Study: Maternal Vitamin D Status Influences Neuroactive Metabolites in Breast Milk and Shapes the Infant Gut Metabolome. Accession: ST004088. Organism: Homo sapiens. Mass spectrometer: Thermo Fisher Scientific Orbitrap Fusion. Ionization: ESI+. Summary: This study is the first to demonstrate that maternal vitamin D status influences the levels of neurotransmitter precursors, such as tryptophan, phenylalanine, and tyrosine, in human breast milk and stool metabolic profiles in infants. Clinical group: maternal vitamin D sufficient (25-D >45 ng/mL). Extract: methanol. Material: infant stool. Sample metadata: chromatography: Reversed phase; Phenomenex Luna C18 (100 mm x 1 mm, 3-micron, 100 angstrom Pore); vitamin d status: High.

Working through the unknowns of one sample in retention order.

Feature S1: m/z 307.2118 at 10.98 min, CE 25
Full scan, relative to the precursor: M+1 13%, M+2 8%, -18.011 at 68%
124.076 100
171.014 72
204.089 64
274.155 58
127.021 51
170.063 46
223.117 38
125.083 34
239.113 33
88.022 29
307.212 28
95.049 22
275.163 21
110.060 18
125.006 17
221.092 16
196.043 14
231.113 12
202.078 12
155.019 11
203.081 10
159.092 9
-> Small ions: 159.092 C10H11N2+, 124.076 C7H10NO+, 110.060 C6H8NO+, 95.049 C6H7O+. Formula: undetermined. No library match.

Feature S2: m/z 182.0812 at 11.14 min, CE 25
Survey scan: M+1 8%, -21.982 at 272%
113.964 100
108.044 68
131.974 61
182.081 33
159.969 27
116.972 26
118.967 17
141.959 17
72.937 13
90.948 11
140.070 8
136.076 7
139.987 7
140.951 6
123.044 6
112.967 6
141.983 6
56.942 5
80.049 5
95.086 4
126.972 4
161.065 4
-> C9H12NO3+; most likely C9H11NO3 as [M+H]+. No structure assigned. Some main peaks are unassigned, so the spectrum may be mixed.

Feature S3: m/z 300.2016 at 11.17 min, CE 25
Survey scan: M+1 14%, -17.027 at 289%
283.175 100 C12H27O7+ (loss of NH3)
89.060 92 C4H9O2+
133.086 61 C6H13O3+
177.112 21
216.091 20
153.084 18
127.021 17
124.076 16
187.029 15
208.075 13
169.070 12 C5H13O6+
202.078 9
284.179 9
125.006 7
88.022 6
207.086 6
262.118 6
169.019 6
126.092 5
95.049 5 C6H7O+
198.080 5
239.149 5 C10H23O6+ (loss of C2H7NO)
-> [M+NH4]+ of C12H26O7; best candidate, uncertain: Hexaethylene glycol, OCCOCCOCCOCCOCCOCCO. Confidence 0.56.
Chance of each structure for C12H26O7 [M+NH4]+: Hexaethylene glycol, OCCOCCOCCOCCOCCOCCO (0.56) | something else (0.44)

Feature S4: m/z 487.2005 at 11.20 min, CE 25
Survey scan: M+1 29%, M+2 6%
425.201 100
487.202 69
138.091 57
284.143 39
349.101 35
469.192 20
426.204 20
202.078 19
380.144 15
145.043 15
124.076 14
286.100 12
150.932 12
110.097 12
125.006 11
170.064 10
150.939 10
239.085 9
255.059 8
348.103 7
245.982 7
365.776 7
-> Small ions: 138.091 C8H12NO+, 124.076 C7H10NO+, 110.097 C7H12N+. Formula: undetermined. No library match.

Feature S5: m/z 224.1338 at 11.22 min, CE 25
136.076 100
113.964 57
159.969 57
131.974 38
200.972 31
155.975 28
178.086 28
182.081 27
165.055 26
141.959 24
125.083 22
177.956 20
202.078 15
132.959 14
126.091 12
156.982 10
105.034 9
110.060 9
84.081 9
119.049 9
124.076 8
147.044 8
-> Formula: undetermined. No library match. The spectrum may be mixed.

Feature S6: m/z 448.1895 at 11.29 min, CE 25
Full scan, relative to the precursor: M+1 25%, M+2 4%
386.190 100 C21H28N3O2S+ (loss of CH2O3)
448.191 89 precursor
138.091 64 C8H12NO+
284.143 38
247.090 27 C13H15N2OS+
202.078 26
149.023 22 C8H5O3+
170.063 20 C8H12NOS+
145.043 19 C5H9N2OS+
430.178 19 C22H28N3O4S+ (loss of H2O)
124.076 18 C7H10NO+
310.091 16
341.132 16 C19H21N2O2S+
110.096 12 C7H12N+
387.193 11
239.085 11
256.148 10 C12H22N3OS+
223.063 10 C8H15O5S+
95.049 10 C6H7O+
127.856 9
225.043 9
73.892 8
-> Ion formula probably C22H30N3O5S+. Confidence 0.78.

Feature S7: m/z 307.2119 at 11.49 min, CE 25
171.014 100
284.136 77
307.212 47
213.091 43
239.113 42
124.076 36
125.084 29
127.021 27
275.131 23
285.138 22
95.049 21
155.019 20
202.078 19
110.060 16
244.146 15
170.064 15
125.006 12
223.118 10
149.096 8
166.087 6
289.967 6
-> Small ions: 124.076 C7H10NO+, 110.060 C6H8NO+, 95.049 C6H7O+. Formula: undetermined. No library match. The spectrum may be mixed.

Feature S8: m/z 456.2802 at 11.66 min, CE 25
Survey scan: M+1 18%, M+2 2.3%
411.223 100 C18H35O10+ (loss of C2H7N)
456.281 69 precursor
133.086 27 C6H13O3+
202.078 26
89.060 22 C4H9O2+
412.226 17
87.044 15 C4H7O2+
99.044 15 C5H7O2+
111.044 13 C6H7O2+
305.160 11
343.891 9
132.822 9
265.108 8
118.029 8 C7H4NO+
270.862 8
130.002 7
149.944 7
-> Ion formula probably C20H42NO10+. This ion alone may not settle the call. Confidence 0.64.

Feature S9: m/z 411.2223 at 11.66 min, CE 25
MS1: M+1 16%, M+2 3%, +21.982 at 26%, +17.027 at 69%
411.223 100 precursor
89.060 50 C4H9O2+
133.086 36 C6H13O3+
87.044 27 C4H7O2+
99.044 26 C5H7O2+
155.070 26 C8H11O3+
111.044 25 C6H7O2+
202.078 22
261.133 19 C12H21O6+
305.160 15 C14H25O7+
175.097 12 C8H15O4+
69.034 12 C4H5O+
131.070 12 C6H11O3+
83.049 10 C5H7O+
335.731 8
150.958 8
295.783 7
195.252 7
150.937 6
341.031 6
291.120 6
-> C18H35O10+; most likely C18H34O10 as [M+H]+. No structure assigned. Confidence 0.83.
Chance of each structure for C18H34O10 [M+H]+: OCCOCCOCCOC1COC2C(OCCOCCOCCO)COC12 (in silico) (0.10) | something else (0.90)

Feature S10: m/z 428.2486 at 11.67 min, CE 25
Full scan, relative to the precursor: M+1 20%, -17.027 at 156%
411.223 100 C18H35O10+ (loss of NH3)
129.055 59 C6H9O3+
111.044 53 C6H7O2+
85.101 39 C6H13+
147.065 38 C6H11O4+
269.211 35 C16H29O3+
101.060 33 C5H9O2+
89.060 26 C4H9O2+
71.086 25 C5H11+
133.086 17 C6H13O3+
167.055 15 C5H11O6+
412.227 15
202.078 13
155.070 9 C8H11O3+
261.133 9
270.215 9
87.044 9 C4H7O2+
99.044 8 C5H7O2+
287.221 8 C16H31O4+
428.248 7 precursor
168.055 6
304.117 6
-> Ion formula probably C18H38NO10+. Confidence 0.77.

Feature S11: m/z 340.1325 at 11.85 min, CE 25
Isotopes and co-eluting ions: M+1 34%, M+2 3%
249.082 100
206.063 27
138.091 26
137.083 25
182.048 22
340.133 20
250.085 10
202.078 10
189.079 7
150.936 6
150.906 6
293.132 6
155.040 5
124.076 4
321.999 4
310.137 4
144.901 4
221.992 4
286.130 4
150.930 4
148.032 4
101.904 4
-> Candidate ion formulas, none certain: C15H22N3O4S+, score 0.75. The first would be C15H21N3O4S as [M+H]+. Assuming C15H22N3O4S+: peaks explained: 206.063 C11H12NOS+, 182.048 C5H12NO4S+, 138.091 C8H12NO+, 124.076 C7H10NO+. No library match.

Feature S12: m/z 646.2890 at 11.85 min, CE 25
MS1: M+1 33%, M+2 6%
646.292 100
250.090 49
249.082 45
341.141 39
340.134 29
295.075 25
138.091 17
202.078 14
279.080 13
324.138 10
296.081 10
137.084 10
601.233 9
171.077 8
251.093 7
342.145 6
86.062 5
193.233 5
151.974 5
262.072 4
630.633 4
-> Small ions: 171.077 C7H11N2O3+, 138.091 C8H12NO+. Formula: undetermined. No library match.

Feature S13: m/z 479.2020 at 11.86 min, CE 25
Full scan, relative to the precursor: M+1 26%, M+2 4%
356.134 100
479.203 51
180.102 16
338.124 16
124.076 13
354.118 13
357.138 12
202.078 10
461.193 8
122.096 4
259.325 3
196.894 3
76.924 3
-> Candidate ion formulas, none certain: C23H31N2O9+, score 0.88. The first would be C23H30N2O9 as [M+H]+. Assuming C23H31N2O9+: peaks explained: 461.193 C23H29N2O8+, 356.134 C16H22NO8+, 354.118 C16H20NO8+, 338.124 C16H20NO7+, 180.102 C10H14NO2+, 124.076 C7H10NO+, 122.096 C8H12N+. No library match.

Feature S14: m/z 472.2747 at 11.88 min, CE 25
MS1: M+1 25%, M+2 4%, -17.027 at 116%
455.249 100 C20H39O11+ (loss of NH3)
89.060 23 C4H9O2+
133.086 20 C6H13O3+
456.252 16
472.275 16 precursor
111.044 11 C6H7O2+
155.070 9 C8H11O3+
87.044 8 C4H7O2+
99.044 7 C5H7O2+
202.078 6
261.133 6
305.159 5
173.081 4 C8H13O4+
177.112 4
150.933 3
455.286 3
125.006 3
199.096 3
428.127 3
151.096 3
209.050 3
411.223 3
-> C20H42NO11+; most likely C20H38O11 as [M+NH4]+. No structure assigned. Confidence 0.74.

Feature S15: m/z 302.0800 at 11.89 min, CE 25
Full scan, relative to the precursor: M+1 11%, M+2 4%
131.064 100 C5H11N2S+
125.023 79 C6H5O3+ (piece *Cc1ccc(C(=O)O)o1)
302.080 41 precursor
180.102 23 C10H14NO2+
100.100 19
256.088 8
128.082 8 C5H10N3O+
285.078 7
185.027 7 C8H9O3S+ (piece *CCSCc1ccc(C(=O)O)o1)
124.076 5 C7H10NO+
97.076 4 C5H9N2+
132.067 4
126.027 4
85.040 3
112.087 3
160.054 2
81.034 2
225.046 2
86.071 2
-> Likely CNC(=C[N+](=O)[O-])NCCSCc1ccc(C(=O)O)o1 (C11H15N3O5S, [M+H]+). Likely class: Furans. Confidence 0.75.
Chance of each structure for C11H15N3O5S [M+H]+: CNC(=C[N+](=O)[O-])NCCSCc1ccc(C(=O)O)o1 (0.75) | something else (0.25)

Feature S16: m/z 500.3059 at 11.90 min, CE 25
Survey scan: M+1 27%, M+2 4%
500.307 100 precursor
455.249 77 C20H39O11+ (loss of C2H7N)
456.252 18
133.086 18 C6H13O3+
89.060 12 C4H9O2+
202.078 11
155.070 7 C8H11O3+
87.044 7 C4H7O2+
305.160 7
99.044 6 C5H7O2+
111.044 4 C6H7O2+
381.124 4
291.218 4
151.096 4 C6H15O4+
243.123 4 C12H19O5+
276.105 3
-> Ion formula probably C22H46NO11+. Confidence 0.64.
Chance of each structure for C22H42O11 [M+NH4]+: CCOCCOCCOCCOC1COC2C(OCCOCCOCCOCCO)COC12 (in silico) (0.12) | something else (0.88)

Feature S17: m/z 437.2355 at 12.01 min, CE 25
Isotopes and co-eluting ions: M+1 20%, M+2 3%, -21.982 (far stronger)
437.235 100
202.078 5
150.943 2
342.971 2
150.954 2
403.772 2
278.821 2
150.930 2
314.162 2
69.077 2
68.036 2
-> Ion formula C18H38NaO10+; adduct and structure open. This ion alone may not settle the call.

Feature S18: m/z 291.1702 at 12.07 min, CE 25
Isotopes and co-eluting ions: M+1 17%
166.086 100 C9H12NO2+
167.090 22
106.065 3
291.170 2 precursor
202.078 2
-> Ion formula probably C16H23N2O3+. Likely class: Benzene and substituted derivatives. Confidence 0.64.
Chance of each structure for C16H22N2O3 [M+H]+: 3-[N-(cyclohexylcarbamoyl)anilino]propanoic acid, O=C(O)CCN(C(=O)NC1CCCCC1)c1ccccc1 (0.07) | 3-[N-(cyclopentylmethylcarbamoyl)anilino]propanoic acid, O=C(O)CCN(C(=O)NCC1CCCC1)c1ccccc1 (0.04) | something else (0.89)

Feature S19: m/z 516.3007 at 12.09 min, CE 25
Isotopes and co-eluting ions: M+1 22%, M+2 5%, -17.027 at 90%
499.275 100 C22H43O12+ (loss of NH3)
133.086 36 C6H13O3+
89.060 28 C4H9O2+
516.302 26 precursor
500.279 22
155.070 15 C8H11O3+
99.044 12 C5H7O2+
245.982 10
261.133 9 C12H21O6+
305.159 8
202.078 8
177.112 8 C8H17O4+
111.044 8 C6H7O2+
87.044 8 C4H7O2+
268.090 7
195.123 5 C8H19O5+
199.097 4 C10H15O4+
358.107 4
131.070 4
455.248 4
173.080 4
362.134 3
-> C22H46NO12+; most likely C22H42O12 as [M+NH4]+. No structure assigned. Confidence 0.80.
Chance of each structure for C22H42O12 [M+NH4]+: OCCOCCOCCOCCOC1COC2C(OCCOCCOCCOCCO)COC12 (0.46) | O=C(CCCCC(=O)OCCOCCOCCOCCO)OCCOCCOCCOCCO (0.07) | something else (0.47)

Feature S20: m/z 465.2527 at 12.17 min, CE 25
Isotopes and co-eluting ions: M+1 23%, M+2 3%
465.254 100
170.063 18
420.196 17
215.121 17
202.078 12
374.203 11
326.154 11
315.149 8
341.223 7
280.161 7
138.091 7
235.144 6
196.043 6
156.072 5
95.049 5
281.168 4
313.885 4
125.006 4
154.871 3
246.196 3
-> Neutral losses: C2H7N to 420.196. Small ions: 138.091 C8H12NO+, 95.049 C6H7O+. Candidate ion formulas, none certain: C23H37N4O4S+, score 0.37. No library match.

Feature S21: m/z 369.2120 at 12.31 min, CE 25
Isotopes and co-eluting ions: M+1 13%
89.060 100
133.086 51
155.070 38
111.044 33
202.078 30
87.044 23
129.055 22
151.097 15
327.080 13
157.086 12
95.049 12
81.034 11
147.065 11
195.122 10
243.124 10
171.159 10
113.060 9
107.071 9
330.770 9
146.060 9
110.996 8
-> Candidate ion formulas, none certain: C16H33O9+, score 0.67. The first would be C16H32O9 as [M+H]+. Assuming C16H33O9+: main product ions: 157.086 C8H13O3+, 155.070 C8H11O3+, 151.097 C6H15O4+, 147.065 C6H11O4+, 133.086 C6H13O3+, 129.055 C6H9O3+, 113.060 C6H9O2+, 111.044 C6H7O2+, 107.071 C4H11O3+, 95.049 C6H7O+, 89.060 C4H9O2+, 87.044 C4H7O2+, 81.034 C5H5O+. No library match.

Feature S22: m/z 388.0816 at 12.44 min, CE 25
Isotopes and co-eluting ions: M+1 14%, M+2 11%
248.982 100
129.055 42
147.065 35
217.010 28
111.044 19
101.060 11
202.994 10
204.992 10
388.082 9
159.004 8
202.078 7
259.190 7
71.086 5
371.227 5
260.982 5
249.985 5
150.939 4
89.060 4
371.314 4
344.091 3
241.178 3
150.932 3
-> Small ions: 147.065 C6H11O4+, 129.055 C6H9O3+, 111.044 C6H7O2+, 101.060 C5H9O2+, 71.086 C5H11+. Candidate ion formulas, none certain: C12H23NO9PS+, score 0.19. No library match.
